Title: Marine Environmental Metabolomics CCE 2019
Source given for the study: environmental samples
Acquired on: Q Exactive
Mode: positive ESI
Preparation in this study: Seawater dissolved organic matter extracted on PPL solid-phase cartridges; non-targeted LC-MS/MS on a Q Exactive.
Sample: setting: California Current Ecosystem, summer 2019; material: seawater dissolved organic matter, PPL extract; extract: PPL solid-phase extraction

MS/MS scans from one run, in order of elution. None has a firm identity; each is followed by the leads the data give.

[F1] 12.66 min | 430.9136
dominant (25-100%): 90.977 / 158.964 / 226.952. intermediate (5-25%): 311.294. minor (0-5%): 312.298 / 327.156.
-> Likely salt cluster ion: C6H6O12Na7+. (p = 0.84)

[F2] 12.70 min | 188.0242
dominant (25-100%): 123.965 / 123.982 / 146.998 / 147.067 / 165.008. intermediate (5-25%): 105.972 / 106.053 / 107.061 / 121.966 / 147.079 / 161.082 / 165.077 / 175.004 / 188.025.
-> Likely iron adduct ion: FeC5H12N2O2+. (p = 0.72)

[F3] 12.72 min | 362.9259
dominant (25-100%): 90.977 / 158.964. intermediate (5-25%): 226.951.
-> Likely salt cluster ion: C5H5O10Na6+. (p = 0.94)

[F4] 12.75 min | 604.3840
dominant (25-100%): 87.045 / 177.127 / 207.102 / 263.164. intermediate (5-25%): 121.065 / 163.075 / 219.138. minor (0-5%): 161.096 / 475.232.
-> [M+NH4]+ of C34H50O8, probably Cc1cc(CCC(=O)OCCOCCOCCOC(=O)CCc2cc(C)c(O)c(C(C)(C)C)c2)cc(C(C)(C)C)c1O. Class: Benzene and substituted derivatives. (p = 0.85).
Assigned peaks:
  263.164 = C16H23O3+
  219.138 = C14H19O2+
  207.102 = C12H15O3+
  177.127 = C12H17O+
  163.075 = C10H11O2+
  121.065 = C8H9O+
  87.045 = C4H7O2+
Possible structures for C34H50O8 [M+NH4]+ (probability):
  0.85 Cc1cc(CCC(=O)OCCOCCOCCOC(=O)CCc2cc(C)c(O)c(C(C)(C)C)c2)cc(C(C)(C)C)c1O
  0.15 not listed

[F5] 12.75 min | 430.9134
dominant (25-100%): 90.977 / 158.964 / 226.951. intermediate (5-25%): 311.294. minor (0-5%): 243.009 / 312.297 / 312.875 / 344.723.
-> Likely salt cluster ion: C6H6O12Na7+. (p = 0.84)

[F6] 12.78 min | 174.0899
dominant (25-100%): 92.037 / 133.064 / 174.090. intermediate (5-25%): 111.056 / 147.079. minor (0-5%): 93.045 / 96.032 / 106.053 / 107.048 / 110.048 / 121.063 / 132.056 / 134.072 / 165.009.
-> Neutral losses: HCN to 147.079. Small ions: 134.072 C7H8N3+, 132.056 C7H6N3+. Formula: undetermined. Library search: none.

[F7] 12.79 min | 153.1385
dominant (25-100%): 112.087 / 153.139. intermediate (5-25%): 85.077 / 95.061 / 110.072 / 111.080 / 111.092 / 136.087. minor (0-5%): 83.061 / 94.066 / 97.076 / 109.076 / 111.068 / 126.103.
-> Ion formula probably C9H17N2+. The call may need more than this one scan.

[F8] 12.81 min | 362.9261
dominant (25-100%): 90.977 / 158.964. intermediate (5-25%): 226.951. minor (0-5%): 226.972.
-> Likely inorganic or metal-containing ion. (p = 0.80)
